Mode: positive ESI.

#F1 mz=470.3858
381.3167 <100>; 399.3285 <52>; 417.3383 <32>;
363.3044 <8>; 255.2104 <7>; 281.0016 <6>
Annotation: Likely 5beta-Bufol, CC(CCCC(C)(O)CO)C1CCC2C3C(O)CC4CC(O)CCC4(C)C3CC(O)C12C or a close isomer (C27H48O5, [M+NH4]+). Likely class: Steroids and steroid derivatives. Confidence 0.75. tR 42 s.
Ranked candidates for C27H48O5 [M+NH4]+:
- 5b-Cholestane-3a,7a,12a,23R,25-pentol, CC(CC(O)CC(C)(C)O)C1CCC2C3C(O)CC4CC(O)CCC4(C)C3CC(O)C12C, p=12%
- 5beta-Bufol, CC(CCCC(C)(O)CO)C1CCC2C3C(O)CC4CC(O)CCC4(C)C3CC(O)C12C, p=11%
- 5b-Cholestane-3a,7a,12a,24,25-pentol, CC(CCC(O)C(C)(C)O)C1CCC2C3C(O)CC4CC(O)CCC4(C)C3CC(O)C12C, p=6%
- something else, p=71%
Peaks:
- 381.3167 = C27H41O+ (H11NO4 lost)
- 417.3383 = C27H45O3+ (2 H2O + NH3 lost)

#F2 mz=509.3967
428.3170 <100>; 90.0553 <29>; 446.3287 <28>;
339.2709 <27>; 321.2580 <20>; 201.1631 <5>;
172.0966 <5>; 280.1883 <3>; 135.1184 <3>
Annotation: By mass alone: 90.0553 C3H8NO2+. Tentative formulas, best first: C29H53N2O5+ (54% of fragment height). tR 44 s.

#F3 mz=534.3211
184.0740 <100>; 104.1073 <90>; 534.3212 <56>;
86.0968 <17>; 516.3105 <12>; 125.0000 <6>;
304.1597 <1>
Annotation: Likely the lipid PC 18:2 (C26H48NO8P, [M+H]+). Confidence 0.88. tR 45 s.
Peaks:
- 86.0968 = C5H12N+
- 104.1073 = C5H14NO+
- 125.0000 = C2H6O4P+
- 184.0740 = C5H15NO4P+
- 516.3105 = C26H47NO7P+ (H2O lost)
- 534.3212 = C26H49NO8P+ (precursor)

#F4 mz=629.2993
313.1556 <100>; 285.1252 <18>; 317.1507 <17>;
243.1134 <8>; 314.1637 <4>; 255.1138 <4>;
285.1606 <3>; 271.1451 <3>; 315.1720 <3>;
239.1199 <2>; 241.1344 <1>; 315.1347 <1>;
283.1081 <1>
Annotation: Tentative composition C35H41N4O7+. Likely class: Tetrapyrroles and derivatives. Confidence 0.69. tR 45 s.
Peaks:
- 243.1134 = C14H15N2O2+
- 285.1252 = C16H17N2O3+
- 313.1556 = C18H21N2O3+
- 317.1507 = C17H21N2O4+

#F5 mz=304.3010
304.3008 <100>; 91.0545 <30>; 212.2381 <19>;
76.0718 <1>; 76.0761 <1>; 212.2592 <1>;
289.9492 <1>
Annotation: Ion C21H38N+, likely [M]+ of C21H38N; structure open. Likely class: Benzene and substituted derivatives. Confidence 0.84. tR 64 s.
Ranked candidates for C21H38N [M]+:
- Benzododecinium, CCCCCCCCCCCC[N+](C)(C)Cc1ccccc1, p=30%
- benzyl-dodecan-2-yl-dimethylazanium, CCCCCCCCCCC(C)[N+](C)(C)Cc1ccccc1, p=5%
- something else, p=65%
Peaks:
- 91.0545 = C7H7+
- 212.2381 = C14H30N+ (C7H8 lost)
- 304.3008 = C21H38N+ (precursor)

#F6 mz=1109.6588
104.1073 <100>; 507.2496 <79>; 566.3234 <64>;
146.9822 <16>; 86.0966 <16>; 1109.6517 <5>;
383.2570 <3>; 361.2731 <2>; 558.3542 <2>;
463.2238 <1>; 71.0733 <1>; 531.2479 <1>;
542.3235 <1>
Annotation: Tentative composition C56H100N2NaO14P2+. Likely class: Glycerophospholipids. Confidence 0.88. tR 69 s.
Peaks:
- 86.0966 = C5H12N+
- 104.1073 = C5H14NO+
- 146.9822 = C2H5NaO4P+
- 1109.6517 = C56H100N2NaO14P2+ (precursor)

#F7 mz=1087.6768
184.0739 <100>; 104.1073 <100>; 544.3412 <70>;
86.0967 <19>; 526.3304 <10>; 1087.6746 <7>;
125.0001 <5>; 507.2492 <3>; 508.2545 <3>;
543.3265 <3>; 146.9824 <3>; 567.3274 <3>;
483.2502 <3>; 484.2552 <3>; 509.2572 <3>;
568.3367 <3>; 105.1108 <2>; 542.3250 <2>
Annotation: Tentative composition C56H101N2O14P2+. Confidence 0.59. tR 69 s.
Peaks:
- 86.0967 = C5H12N+
- 104.1073 = C5H14NO+
- 125.0001 = C2H6O4P+
- 184.0739 = C5H15NO4P+
- 1087.6746 = C56H101N2O14P2+ (precursor)

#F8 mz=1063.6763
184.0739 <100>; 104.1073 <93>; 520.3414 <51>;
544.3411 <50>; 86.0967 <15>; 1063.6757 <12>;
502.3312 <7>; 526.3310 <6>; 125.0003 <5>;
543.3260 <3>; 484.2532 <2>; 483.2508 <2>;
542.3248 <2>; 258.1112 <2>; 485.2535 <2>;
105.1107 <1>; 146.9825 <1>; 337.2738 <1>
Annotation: By mass alone: 104.1073 C5H14NO+, 86.0967 C5H12N+. tR 70 s.

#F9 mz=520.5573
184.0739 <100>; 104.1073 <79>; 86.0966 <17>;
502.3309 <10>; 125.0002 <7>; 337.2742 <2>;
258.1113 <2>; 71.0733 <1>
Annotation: By mass alone: 104.1073 C5H14NO+, 86.0966 C5H12N+. tR 71 s.

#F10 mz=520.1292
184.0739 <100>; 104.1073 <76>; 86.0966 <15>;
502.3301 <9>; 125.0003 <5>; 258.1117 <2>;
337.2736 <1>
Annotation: Tentative formulas, best first: C18H27NNaO15+ (82% of fragment height); C13H31NO18P+ (86% of fragment height). The first would be C18H27NO15 as [M+Na]+. Assuming C18H27NNaO15+: peaks explained: 184.0739 C10H11NNaO+, 104.1073 C5H14NO+, 86.0966 C5H12N+. tR 72 s.

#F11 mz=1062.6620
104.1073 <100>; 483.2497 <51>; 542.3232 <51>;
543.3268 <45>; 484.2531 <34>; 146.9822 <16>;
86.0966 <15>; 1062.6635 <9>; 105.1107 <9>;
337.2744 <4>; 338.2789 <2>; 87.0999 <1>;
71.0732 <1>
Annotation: Tentative composition C52H100N2NaO14P2+. What was isolated is the M+1 isotope of that ion. Confidence 0.89. tR 73 s.

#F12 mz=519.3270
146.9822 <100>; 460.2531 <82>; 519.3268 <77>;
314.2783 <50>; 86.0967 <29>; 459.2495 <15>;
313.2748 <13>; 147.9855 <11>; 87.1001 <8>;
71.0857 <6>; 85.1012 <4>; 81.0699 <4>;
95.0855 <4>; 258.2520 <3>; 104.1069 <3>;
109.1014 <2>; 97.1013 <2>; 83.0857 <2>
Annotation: A weak lead: LPC 16:0, C24H50NO7P, [M+Na]+. What was isolated is the M+1 isotope of that ion. Confidence 0.68. tR 77 s.

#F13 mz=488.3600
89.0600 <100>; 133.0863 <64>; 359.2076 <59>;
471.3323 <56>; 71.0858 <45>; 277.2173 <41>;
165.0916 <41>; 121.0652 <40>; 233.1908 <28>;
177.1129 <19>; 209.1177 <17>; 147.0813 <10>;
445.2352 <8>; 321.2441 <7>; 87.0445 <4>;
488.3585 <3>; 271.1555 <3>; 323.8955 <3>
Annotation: Likely CC(C)(C)CC(C)(C)c1ccc(OCCOCCOCCOCCOCCOCCO)cc1 (C26H46O7, [M+NH4]+). Likely class: Benzene and substituted derivatives. Confidence 0.77. tR 81 s.
Ranked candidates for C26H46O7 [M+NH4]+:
- CC(C)(C)CC(C)(C)c1ccc(OCCOCCOCCOCCOCCOCCO)cc1, p=77%
- something else, p=23%
Peaks:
- 71.0858 = C5H11+ (piece *CC(C)(C)C)
- 121.0652 = C8H9O+
- 147.0813 = C10H11O+
- 165.0916 = C10H13O2+
- 209.1177 = C12H17O3+
- 233.1908 = C16H25O+ (piece *CCOc1ccc(C(C)(C)CC(C)(C)C)cc1)
- 359.2076 = C18H31O7+ (piece *c1ccc(OCCOCCOCCOCCOCCOCCO)cc1)
- 471.3323 = C26H47O7+ (NH3 lost)
- 488.3585 = C26H50NO7+ (precursor)

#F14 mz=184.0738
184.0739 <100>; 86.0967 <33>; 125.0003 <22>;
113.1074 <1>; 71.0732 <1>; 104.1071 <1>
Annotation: [M]+ of C5H15NO4P; best candidate, uncertain: Phosphocholine, C[N+](C)(C)CCOP(=O)([O-])O. Confidence 0.52. tR 87 s.
Ranked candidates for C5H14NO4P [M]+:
- Phosphocholine, C[N+](C)(C)CCOP(=O)([O-])O, p=52%
- something else, p=48%
Peaks:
- 86.0967 = C5H12N+ (H3PO4 lost)
- 125.0003 = C2H6O4P+ (C3H9N lost)
- 184.0739 = C5H15NO4P+ (precursor)

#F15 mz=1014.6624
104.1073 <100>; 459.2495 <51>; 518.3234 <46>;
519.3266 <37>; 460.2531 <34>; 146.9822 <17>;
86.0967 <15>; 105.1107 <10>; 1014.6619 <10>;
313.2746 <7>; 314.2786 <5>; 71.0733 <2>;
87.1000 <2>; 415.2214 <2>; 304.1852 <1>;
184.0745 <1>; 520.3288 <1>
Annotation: The ion is C48H100N2NaO14P2+. What was isolated is the M+1 isotope of that ion. Confidence 0.97. tR 87 s.

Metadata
Organism or sample type: Homo sapiens
MS platform: Thermo Q Exactive Plus Orbitrap
Study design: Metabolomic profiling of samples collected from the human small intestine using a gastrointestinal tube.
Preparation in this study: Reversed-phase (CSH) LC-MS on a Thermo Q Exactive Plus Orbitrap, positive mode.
Study: ST001794 GI tube dataset CSHpos
